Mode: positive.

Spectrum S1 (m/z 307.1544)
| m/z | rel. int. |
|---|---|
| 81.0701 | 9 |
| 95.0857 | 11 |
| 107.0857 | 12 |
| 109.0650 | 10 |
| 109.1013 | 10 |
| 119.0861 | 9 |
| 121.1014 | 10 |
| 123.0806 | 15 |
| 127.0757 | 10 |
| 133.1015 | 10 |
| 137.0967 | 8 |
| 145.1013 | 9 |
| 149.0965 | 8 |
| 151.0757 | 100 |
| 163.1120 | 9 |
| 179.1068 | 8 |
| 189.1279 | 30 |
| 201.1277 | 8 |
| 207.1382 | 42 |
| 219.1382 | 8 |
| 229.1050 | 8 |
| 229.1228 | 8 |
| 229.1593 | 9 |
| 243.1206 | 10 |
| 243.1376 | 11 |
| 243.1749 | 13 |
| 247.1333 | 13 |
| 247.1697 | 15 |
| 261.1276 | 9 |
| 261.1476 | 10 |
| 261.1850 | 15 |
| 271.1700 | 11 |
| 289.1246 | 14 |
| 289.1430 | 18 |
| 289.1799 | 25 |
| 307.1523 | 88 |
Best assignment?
Neutral losses: C2H4O2 to 247.1333, CH2O2 + H2O to 243.1376. Candidate ion formulas, none certain: C17H23O5+ (77% of fragment height). The first would be C17H22O5 as [M+H]+. Assuming C17H23O5+: peaks explained: 289.1430 C17H21O4+, 247.1333 C15H19O3+, 243.1376 C16H19O2+, 229.1593 C16H21O+, 229.1228 C15H17O2+, 219.1382 C14H19O2+, 207.1382 C13H19O2+, 201.1277 C14H17O+, 189.1279 C13H17O+, 179.1068 C11H15O2+, 163.1120 C11H15O+, 151.0757 C9H11O2+, 149.0965 C10H13O+, 145.1013 C11H13+, 137.0967 C9H13O+, 133.1015 C10H13+, 127.0757 C7H11O2+, 123.0806 C8H11O+, 121.1014 C9H13+, 119.0861 C9H11+, 109.1013 C8H13+, 109.0650 C7H9O+, 107.0857 C8H11+, 95.0857 C7H11+, 81.0701 C6H9+. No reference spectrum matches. Elutes at 973 s.

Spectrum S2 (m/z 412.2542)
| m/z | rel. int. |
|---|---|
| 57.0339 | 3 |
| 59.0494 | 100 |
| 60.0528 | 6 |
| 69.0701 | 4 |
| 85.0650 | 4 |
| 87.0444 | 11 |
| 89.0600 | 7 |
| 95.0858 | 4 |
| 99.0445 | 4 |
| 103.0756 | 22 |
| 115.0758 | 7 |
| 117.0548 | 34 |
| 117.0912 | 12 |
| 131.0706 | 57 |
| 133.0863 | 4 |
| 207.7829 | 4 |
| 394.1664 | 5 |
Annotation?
Ion C18H38NO9+, likely [M+NH4]+ of C18H34O9; structure open. Confidence 0.88. Elutes at 968 s.
Peaks: m/z 59.0494 C3H7O+; m/z 87.0444 C4H7O2+; m/z 89.0600 C4H9O2+; m/z 103.0756 C5H11O2+; m/z 115.0758 C6H11O2+; m/z 117.0548 C5H9O3+; m/z 117.0912 C6H13O2+; m/z 131.0706 C6H11O3+

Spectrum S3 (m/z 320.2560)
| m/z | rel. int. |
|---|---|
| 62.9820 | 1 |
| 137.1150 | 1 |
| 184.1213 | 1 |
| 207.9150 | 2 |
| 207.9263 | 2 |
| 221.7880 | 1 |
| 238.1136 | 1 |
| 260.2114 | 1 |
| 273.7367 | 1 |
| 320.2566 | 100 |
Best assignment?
Ion formula C18H35NNaO2+; adduct and structure open. Another ion of the same compound would help confirm this. Elutes at 1198 s.

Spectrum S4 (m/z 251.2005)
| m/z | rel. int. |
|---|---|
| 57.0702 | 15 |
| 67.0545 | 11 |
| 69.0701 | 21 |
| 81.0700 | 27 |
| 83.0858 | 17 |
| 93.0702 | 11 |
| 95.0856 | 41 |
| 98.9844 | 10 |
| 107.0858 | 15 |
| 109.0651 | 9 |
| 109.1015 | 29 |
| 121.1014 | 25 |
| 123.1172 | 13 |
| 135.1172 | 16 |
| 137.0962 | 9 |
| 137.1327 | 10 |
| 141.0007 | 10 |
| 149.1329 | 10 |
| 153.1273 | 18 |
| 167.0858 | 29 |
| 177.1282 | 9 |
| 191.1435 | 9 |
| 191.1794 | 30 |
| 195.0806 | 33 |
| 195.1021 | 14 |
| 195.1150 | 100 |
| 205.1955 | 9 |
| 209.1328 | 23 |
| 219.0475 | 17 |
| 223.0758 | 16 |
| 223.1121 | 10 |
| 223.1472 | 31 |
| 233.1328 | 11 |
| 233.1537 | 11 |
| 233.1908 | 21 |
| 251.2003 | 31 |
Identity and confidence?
Ion C16H27O2+, likely [M+H]+ of C16H26O2; structure open. Confidence 0.94. Elutes at 1169 s.
Peaks: m/z 57.0702 C4H9+; m/z 67.0545 C5H7+; m/z 69.0701 C5H9+; m/z 81.0700 C6H9+; m/z 83.0858 C6H11+; m/z 93.0702 C7H9+; m/z 95.0856 C7H11+; m/z 107.0858 C8H11+; m/z 109.0651 C7H9O+; m/z 109.1015 C8H13+; m/z 121.1014 C9H13+; m/z 123.1172 C9H15+; m/z 135.1172 C10H15+; m/z 137.0962 C9H13O+; m/z 137.1327 C10H17+; m/z 149.1329 C11H17+; m/z 153.1273 C10H17O+; m/z 177.1282 C12H17O+; m/z 191.1435 C13H19O+; m/z 191.1794 C14H23+; m/z 205.1955 C15H25+; m/z 233.1908 C16H25O+; m/z 251.2003 precursor
Candidates for C16H26O2 [M+H]+, with the chance of each: Sclareolide, CC1(C)CCCC2(C)C1CCC1(C)OC(=O)CC12: 35%; CC1CCC2=C(CCCC2(C)C)C1(C)CC(=O)O: 6%; CC1CCC2C(C)(C)CCCC23OC(=O)CC13C: 5%; CC1CCC2C(C)(C)CCCC23CC(=O)OC13C: 5%; CC1CC2C(C)(C)CCCC2(C)C2CC(=O)OC12: 4%; not listed: 45%

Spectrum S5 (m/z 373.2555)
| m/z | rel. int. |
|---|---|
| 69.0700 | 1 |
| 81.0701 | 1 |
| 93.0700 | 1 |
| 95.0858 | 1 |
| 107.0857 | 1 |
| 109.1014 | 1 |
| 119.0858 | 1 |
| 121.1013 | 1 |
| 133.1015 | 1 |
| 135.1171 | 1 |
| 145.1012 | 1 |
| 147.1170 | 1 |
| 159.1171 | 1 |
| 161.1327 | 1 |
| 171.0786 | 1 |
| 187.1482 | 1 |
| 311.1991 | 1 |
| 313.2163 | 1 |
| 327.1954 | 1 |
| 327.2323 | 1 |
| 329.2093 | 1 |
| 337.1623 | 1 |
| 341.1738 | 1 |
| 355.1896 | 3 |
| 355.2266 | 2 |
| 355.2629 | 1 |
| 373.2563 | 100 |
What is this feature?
Low-mass fragments fit 161.1327 C12H17+, 159.1171 C12H15+, 147.1170 C11H15+, 145.1012 C11H13+, 135.1171 C10H15+, 133.1015 C10H13+, 121.1013 C9H13+, 119.0858 C9H11+, 109.1014 C8H13+, 107.0857 C8H11+, 95.0858 C7H11+, 93.0700 C7H9+, 81.0701 C6H9+, 69.0700 C5H9+. No formula scored well. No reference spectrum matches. Elutes at 1073 s.

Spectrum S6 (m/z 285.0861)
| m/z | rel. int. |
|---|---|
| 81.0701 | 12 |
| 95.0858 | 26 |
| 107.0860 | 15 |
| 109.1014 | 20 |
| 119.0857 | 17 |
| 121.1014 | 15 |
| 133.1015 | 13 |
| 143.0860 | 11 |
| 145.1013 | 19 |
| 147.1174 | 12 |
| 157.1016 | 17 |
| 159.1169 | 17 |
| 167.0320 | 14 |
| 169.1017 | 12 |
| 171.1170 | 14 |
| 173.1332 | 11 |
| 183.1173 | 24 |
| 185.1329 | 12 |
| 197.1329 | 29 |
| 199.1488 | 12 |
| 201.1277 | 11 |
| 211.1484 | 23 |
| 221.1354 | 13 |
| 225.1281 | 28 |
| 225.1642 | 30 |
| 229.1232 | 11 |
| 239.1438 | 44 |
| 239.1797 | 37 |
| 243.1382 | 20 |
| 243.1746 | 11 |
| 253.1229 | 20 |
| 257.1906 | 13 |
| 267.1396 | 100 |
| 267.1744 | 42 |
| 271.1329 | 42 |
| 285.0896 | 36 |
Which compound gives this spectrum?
Low-mass fragments fit 143.0860 C11H11+, 133.1015 C10H13+, 121.1014 C9H13+, 119.0857 C9H11+, 107.0860 C8H11+, 95.0858 C7H11+, 81.0701 C6H9+. No formula scored well. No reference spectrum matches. Elutes at 1076 s.

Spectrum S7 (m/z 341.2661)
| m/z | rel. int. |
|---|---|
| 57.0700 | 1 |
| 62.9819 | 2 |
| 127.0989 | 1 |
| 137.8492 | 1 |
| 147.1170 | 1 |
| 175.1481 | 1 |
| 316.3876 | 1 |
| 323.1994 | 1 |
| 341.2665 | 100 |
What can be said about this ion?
Tentative composition C18H38NaO4+. Another ion of the same compound would help confirm this. Elutes at 1241 s.

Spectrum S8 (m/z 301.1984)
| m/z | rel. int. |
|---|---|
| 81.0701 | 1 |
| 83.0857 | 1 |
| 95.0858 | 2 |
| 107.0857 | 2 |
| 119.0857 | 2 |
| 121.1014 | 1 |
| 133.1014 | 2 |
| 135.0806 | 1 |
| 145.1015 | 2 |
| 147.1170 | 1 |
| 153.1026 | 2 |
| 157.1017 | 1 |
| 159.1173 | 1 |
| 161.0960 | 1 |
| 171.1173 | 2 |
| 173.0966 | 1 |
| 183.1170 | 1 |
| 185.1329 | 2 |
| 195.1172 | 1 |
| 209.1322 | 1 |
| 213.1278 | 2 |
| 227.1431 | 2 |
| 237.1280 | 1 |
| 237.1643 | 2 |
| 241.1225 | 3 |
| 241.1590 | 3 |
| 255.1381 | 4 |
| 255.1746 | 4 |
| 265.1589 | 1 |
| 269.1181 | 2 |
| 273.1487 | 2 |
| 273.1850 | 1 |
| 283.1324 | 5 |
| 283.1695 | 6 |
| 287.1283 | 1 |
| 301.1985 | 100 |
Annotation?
Low-mass fragments fit 171.1173 C13H15+, 159.1173 C12H15+, 157.1017 C12H13+, 153.1026 C8H13N2O+, 147.1170 C11H15+, 145.1015 C11H13+, 133.1014 C10H13+, 121.1014 C9H13+, 119.0857 C9H11+, 107.0857 C8H11+, 95.0858 C7H11+, 83.0857 C6H11+, 81.0701 C6H9+. No formula scored well. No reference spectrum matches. Elutes at 978 s.

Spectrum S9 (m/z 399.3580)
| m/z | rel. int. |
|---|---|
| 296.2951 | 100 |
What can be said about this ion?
Ion C23H47N2O3+, likely [M+H]+ of C23H46N2O3; structure open. This scan alone may not settle the call. Confidence 0.89. Elutes at 1245 s.
Peaks: m/z 296.2951 C19H38NO+
Candidates for C23H46N2O3 [M+H]+, with the chance of each: pendecamaine, CCCCCCCCCCCCCCCC(=O)NCCC[N+](C)(C)CC(=O)[O-]: 44%; not listed: 56%

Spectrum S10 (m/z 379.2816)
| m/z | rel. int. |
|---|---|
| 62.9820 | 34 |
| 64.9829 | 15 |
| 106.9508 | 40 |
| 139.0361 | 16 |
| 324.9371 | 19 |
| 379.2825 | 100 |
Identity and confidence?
Tentative composition C21H40NaO4+. Elutes at 1303 s.

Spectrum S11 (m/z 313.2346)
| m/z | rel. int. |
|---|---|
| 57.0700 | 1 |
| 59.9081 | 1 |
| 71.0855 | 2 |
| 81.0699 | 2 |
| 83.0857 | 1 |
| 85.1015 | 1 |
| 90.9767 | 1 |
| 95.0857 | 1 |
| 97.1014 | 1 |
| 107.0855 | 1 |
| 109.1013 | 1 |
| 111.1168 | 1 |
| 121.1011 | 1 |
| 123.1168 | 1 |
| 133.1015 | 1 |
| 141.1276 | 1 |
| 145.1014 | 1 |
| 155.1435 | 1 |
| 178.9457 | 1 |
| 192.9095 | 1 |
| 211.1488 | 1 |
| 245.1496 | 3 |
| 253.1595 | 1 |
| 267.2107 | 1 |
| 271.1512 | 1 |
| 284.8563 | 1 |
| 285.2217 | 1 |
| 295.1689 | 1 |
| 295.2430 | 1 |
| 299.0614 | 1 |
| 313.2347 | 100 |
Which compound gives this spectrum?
Low-mass fragments fit 111.1168 C8H15+, 109.1013 C8H13+, 107.0855 C8H11+, 97.1014 C7H13+, 95.0857 C7H11+, 85.1015 C6H13+, 83.0857 C6H11+, 81.0699 C6H9+, 71.0855 C5H11+, 57.0700 C4H9+. No formula scored well. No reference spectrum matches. Elutes at 1220 s.

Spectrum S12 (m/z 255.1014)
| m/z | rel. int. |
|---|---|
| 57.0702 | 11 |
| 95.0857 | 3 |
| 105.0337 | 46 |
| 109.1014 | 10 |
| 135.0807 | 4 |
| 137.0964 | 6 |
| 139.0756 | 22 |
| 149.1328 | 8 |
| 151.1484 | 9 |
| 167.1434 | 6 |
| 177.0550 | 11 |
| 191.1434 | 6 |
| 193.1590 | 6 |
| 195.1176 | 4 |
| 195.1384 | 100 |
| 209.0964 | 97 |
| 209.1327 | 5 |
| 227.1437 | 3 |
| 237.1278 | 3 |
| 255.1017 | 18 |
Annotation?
[M+H]+ of C16H14O3, probably Ketoprofen, CC(C(=O)O)c1cccc(C(=O)c2ccccc2)c1. Likely class: Benzene and substituted derivatives. Confidence 0.89. Elutes at 1015 s.
Peaks: m/z 57.0702 C4H9+; m/z 105.0337 C7H5O+ benzoyl; m/z 135.0807 C9H11O+; m/z 139.0756 C8H11O2+; m/z 177.0550 C10H9O3+; m/z 209.0964 C15H13O+; m/z 255.1017 precursor
Candidates for C16H14O3 [M+H]+, with the chance of each: Ketoprofen, CC(C(=O)O)c1cccc(C(=O)c2ccccc2)c1: 89%; not listed: 11%

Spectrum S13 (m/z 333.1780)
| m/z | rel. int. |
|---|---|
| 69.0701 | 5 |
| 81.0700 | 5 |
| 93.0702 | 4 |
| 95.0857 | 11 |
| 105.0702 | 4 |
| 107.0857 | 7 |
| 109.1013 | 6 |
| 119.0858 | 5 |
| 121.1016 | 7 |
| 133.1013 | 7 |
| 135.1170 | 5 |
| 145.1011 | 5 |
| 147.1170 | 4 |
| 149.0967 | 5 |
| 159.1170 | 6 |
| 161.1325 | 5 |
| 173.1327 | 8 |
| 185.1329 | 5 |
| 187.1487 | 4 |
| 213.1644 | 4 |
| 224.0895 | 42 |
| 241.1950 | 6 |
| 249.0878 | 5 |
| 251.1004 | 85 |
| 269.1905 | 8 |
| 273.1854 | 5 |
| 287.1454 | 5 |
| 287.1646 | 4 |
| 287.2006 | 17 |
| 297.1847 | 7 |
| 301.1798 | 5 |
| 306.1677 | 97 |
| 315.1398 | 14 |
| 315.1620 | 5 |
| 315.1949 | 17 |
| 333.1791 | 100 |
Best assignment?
Tentative composition C16H26N2NaO4+. Confidence 0.63. Elutes at 1072 s.
Peaks: m/z 69.0701 C5H9+; m/z 81.0700 C6H9+; m/z 93.0702 C7H9+; m/z 95.0857 C7H11+; m/z 105.0702 C8H9+; m/z 107.0857 C8H11+; m/z 109.1013 C8H13+; m/z 119.0858 C9H11+; m/z 121.1016 C9H13+; m/z 133.1013 C10H13+; m/z 135.1170 C10H15+; m/z 145.1011 C11H13+; m/z 147.1170 C11H15+; m/z 149.0967 C10H13O+; m/z 159.1170 C12H15+; m/z 161.1325 C12H17+; m/z 173.1327 C13H17+; m/z 185.1329 C14H17+; m/z 187.1487 C14H19+; m/z 224.0895 C9H15NNaO4+; m/z 251.1004 C10H16N2NaO4+; m/z 306.1677 C15H25NNaO4+; m/z 333.1791 precursor

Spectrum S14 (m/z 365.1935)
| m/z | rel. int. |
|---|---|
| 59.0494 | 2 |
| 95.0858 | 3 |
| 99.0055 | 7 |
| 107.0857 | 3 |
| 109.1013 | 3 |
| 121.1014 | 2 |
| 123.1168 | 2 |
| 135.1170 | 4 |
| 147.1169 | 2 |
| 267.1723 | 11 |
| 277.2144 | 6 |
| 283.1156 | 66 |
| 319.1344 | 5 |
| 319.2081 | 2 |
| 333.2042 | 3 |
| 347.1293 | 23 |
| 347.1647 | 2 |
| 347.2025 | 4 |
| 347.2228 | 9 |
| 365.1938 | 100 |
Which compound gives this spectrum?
Tentative composition C18H30NaO6+. Confidence 0.61. Elutes at 1112 s.
Peaks: m/z 95.0858 C7H11+; m/z 99.0055 C2H4NaO3+; m/z 107.0857 C8H11+; m/z 109.1013 C8H13+; m/z 135.1170 C10H15+; m/z 277.2144 C16H30NaO2+; m/z 283.1156 C12H20NaO6+; m/z 365.1938 precursor

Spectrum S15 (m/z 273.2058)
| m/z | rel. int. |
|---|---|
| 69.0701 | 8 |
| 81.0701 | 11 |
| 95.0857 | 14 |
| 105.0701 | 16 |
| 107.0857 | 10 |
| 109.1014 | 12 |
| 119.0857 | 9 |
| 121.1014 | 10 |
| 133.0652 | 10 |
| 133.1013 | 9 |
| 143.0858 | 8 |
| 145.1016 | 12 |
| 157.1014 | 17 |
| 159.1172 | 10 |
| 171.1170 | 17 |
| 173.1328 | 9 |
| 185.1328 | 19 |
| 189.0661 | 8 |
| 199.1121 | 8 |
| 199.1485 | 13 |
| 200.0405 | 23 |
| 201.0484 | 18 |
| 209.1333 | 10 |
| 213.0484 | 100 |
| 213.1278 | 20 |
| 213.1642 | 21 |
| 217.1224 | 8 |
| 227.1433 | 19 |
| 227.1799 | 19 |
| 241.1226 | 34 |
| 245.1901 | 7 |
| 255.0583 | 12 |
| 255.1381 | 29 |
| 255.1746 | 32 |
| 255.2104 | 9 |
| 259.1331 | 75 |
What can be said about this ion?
Low-mass fragments fit 109.1014 C8H13+, 95.0857 C7H11+, 81.0701 C6H9+, 69.0701 C5H9+. No formula scored well. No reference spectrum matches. Elutes at 1086 s.

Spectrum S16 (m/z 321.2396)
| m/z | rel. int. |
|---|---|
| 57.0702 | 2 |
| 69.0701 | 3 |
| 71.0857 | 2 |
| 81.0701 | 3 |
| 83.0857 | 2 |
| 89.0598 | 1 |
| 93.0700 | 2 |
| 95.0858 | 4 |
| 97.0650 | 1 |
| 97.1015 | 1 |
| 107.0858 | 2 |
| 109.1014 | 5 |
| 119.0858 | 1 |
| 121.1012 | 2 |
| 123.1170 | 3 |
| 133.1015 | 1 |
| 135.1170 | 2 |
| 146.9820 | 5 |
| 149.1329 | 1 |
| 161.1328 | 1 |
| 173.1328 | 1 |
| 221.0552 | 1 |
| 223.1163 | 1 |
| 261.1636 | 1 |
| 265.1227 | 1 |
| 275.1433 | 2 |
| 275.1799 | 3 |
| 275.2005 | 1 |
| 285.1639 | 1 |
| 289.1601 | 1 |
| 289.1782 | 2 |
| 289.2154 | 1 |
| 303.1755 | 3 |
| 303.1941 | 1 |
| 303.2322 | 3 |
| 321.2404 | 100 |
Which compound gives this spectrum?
Tentative composition C18H34NaO3+. Another ion of the same compound would help confirm this. Confidence 0.64. Elutes at 1167 s.
Peaks: m/z 57.0702 C4H9+; m/z 69.0701 C5H9+; m/z 71.0857 C5H11+; m/z 81.0701 C6H9+; m/z 83.0857 C6H11+; m/z 93.0700 C7H9+; m/z 95.0858 C7H11+; m/z 97.0650 C6H9O+; m/z 97.1015 C7H13+; m/z 107.0858 C8H11+; m/z 109.1014 C8H13+; m/z 119.0858 C9H11+; m/z 121.1012 C9H13+; m/z 123.1170 C9H15+; m/z 133.1015 C10H13+; m/z 135.1170 C10H15+; m/z 149.1329 C11H17+; m/z 161.1328 C12H17+; m/z 173.1328 C13H17+; m/z 289.2154 C17H30NaO2+; m/z 321.2404 precursor

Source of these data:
MS platform: Q Exactive HF
Material: river surface water
Extract: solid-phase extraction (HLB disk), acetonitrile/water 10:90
Setting: river, Luxembourg monitoring
Method: LC-HRMS Q Exactive HF, positive mode
Dataset: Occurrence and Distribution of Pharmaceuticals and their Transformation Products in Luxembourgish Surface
